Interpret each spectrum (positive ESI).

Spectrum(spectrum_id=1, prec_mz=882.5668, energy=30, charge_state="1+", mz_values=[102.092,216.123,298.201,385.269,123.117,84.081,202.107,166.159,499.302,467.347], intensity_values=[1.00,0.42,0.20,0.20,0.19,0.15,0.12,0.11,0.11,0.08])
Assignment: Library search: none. No confident formula. Fragments with one fitting formula: 166.159 C11H20N+, 123.117 C9H15+, 102.092 C5H12NO+, 84.081 C5H10N+. Possible markers: 84.081 (lysine or pipecolate immonium). tR 7.5 min.

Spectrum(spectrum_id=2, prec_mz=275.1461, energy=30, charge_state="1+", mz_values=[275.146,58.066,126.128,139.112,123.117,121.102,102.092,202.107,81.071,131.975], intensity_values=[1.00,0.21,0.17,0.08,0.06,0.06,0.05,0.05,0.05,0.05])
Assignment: Ion formula C11H24NaO6+; adduct and structure open. This ion alone may not settle the call. tR 7.2 min.

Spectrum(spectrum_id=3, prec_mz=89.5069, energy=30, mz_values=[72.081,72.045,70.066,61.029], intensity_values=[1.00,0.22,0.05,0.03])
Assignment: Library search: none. No confident formula. The spectrum may be mixed. tR 7.4 min.

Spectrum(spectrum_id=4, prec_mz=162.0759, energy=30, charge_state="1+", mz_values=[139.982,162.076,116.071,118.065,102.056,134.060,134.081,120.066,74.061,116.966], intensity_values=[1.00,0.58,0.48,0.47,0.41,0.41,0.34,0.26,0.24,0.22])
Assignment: C6H12NO4+; most likely C6H11NO4 as [M+H]+. No structure assigned. The spectrum may be mixed. tR 6.9 min.

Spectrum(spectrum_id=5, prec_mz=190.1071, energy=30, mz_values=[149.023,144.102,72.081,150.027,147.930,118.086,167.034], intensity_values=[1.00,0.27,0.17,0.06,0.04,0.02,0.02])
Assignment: Ion formula C8H16NO4+; adduct and structure open. Some main peaks are unassigned, so the spectrum may be mixed. The spectrum may be mixed. tR 7.5 min.

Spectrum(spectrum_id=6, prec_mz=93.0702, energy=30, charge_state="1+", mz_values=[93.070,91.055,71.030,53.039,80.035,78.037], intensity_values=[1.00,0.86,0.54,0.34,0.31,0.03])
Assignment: Tentative composition C7H9+. May be an in-source fragment. tR 7.1 min.

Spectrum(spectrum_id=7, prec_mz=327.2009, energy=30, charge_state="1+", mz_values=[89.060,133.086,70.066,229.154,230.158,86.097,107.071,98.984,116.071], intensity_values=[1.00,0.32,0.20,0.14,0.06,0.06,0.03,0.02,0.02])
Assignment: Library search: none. No confident formula. Fragments with one fitting formula: 133.086 C6H13O3+, 89.060 C4H9O2+, 86.097 C5H12N+, 70.066 C4H8N+. Possible markers: 133.086 (polyethylene glycol unit), 89.060 (polyethylene glycol unit), 70.066 (proline immonium). tR 7.3 min.

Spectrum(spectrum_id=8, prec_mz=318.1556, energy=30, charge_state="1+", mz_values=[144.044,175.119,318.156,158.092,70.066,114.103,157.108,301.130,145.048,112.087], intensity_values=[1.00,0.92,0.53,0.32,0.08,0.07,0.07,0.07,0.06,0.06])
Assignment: [M+H]+ of C15H19N5O3; best candidate, uncertain: N-(1H-indolyl-3-carbonyl)-arginine (2), N=C(N)NCCCC(NC(=O)c1c[nH]c2ccccc12)C(=O)O. Estimated probability 0.52. tR 7.3 min.
Possible structures for C15H19N5O3 [M+H]+ (probability): N-(1H-indolyl-3-carbonyl)-arginine (2), N=C(N)NCCCC(NC(=O)c1c[nH]c2ccccc12)C(=O)O 52%; none of these 48%
Peak assignments: m/z 70.066 C4H8N+; m/z 112.087 C5H10N3+; m/z 114.103 C5H12N3+; m/z 144.044 C9H6NO+; m/z 157.108 C6H13N4O+; m/z 158.092 C6H12N3O2+; m/z 175.119 C6H15N4O2+; m/z 301.130 C15H17N4O3+; m/z 318.156 C15H20N5O3+ (precursor)

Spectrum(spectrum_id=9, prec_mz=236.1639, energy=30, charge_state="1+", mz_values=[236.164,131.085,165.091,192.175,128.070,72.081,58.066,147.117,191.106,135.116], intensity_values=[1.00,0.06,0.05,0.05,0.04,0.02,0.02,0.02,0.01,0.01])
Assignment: Tentative composition C14H22NO2+. Estimated probability 0.83. tR 6.9 min.
Peak assignments: m/z 58.066 C3H8N+; m/z 72.081 C4H10N+; m/z 128.070 C6H10NO2+; m/z 131.085 C10H11+; m/z 135.116 C10H15+; m/z 147.117 C11H15+; m/z 165.091 C10H13O2+; m/z 191.106 C12H15O2+; m/z 192.175 C13H22N+; m/z 236.164 C14H22NO2+ (precursor)

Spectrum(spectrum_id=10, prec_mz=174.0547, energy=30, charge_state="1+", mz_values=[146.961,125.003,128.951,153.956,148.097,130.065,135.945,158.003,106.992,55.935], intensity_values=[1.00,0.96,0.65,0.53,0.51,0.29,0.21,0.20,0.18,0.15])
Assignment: Tentative composition C10H8NO2+. Some main peaks are unassigned, so the spectrum may be mixed. The spectrum may be mixed. tR 7.3 min.

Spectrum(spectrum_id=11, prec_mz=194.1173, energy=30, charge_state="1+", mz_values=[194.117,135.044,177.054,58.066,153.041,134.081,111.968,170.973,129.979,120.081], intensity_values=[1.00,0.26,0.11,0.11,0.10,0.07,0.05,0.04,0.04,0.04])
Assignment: Ion formula C11H16NO2+; adduct and structure open. tR 7.4 min.

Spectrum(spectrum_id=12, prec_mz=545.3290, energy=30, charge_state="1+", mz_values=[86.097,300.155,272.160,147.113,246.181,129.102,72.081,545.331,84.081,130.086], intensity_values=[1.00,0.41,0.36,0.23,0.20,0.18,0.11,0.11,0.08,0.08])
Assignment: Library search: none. Ranked ion formulas (unconfirmed): C24H45N6O8+, score 0.27. Fragments with one fitting formula: 147.113 C6H15N2O2+, 129.102 C6H13N2O+, 86.097 C5H12N+, 84.081 C5H10N+, 72.081 C4H10N+. Possible markers: 86.097 (leucine or isoleucine immonium). tR 7.2 min.

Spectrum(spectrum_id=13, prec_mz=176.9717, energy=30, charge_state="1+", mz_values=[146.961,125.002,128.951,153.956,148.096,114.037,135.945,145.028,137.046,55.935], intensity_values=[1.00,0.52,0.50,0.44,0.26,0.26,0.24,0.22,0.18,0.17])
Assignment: Likely inorganic or metal-containing ion. Estimated probability 0.80. The spectrum may be mixed. tR 7.5 min.

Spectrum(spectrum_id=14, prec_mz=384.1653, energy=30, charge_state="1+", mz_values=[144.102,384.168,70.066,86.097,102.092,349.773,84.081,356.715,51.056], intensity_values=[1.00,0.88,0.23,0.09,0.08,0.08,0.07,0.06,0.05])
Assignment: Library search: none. No confident formula. Fragments with one fitting formula: 102.092 C5H12NO+, 86.097 C5H12N+, 84.081 C5H10N+. tR 7.1 min.

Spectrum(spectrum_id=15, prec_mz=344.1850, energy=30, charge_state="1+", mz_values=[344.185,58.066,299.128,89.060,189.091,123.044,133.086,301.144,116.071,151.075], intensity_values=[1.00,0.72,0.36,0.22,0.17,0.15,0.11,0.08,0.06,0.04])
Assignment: [M]+ of C20H26NO4; a weak lead is Tembetarine, COc1ccc(CC2c3cc(O)c(OC)cc3CC[N+]2(C)C)cc1O or something close to it. Class: Isoquinolines and derivatives. Estimated probability 0.60. tR 7.2 min.
Peak assignments: m/z 58.066 C3H8N+; m/z 116.071 C5H10NO2+; m/z 123.044 C7H7O2+; m/z 151.075 C9H11O2+; m/z 189.091 C12H13O2+; m/z 299.128 C18H19O4+; m/z 301.144 C18H21O4+; m/z 344.185 C20H26NO4+ (precursor)

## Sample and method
Species: Mus musculus
MS platform: Thermo Q Exactive Orbitrap
Method: positive mode
Material: kidney
Treatment: sham surgery
Time: day 21 after surgery
Strain: C57BL/6
Study: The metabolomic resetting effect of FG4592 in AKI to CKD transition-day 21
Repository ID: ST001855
